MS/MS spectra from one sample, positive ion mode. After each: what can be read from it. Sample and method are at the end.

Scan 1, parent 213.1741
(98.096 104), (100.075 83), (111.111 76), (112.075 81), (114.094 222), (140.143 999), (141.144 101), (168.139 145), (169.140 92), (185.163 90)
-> Small ions: 140.143 C9H18N+. RT = 562 s

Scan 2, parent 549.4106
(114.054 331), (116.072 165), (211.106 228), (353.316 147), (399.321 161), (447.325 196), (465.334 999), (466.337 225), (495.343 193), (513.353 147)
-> Small ions: 116.072 C5H10NO2+. Candidate ion formulas, none certain: C28H57N2O8+ 0.19. RT = 580 s

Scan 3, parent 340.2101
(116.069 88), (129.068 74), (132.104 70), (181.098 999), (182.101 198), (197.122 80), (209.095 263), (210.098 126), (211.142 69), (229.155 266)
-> Small ions: 116.069 C5H10NO2+. RT = 546 s

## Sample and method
Source given for the study: Colostethus panamansis
MS platform: maXis
Study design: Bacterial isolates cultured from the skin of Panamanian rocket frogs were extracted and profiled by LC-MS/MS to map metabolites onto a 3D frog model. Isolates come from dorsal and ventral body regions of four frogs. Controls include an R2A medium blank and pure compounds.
Sample: setting: ventral skin; extract: ethyl acetate; medium: R2A broth
Title: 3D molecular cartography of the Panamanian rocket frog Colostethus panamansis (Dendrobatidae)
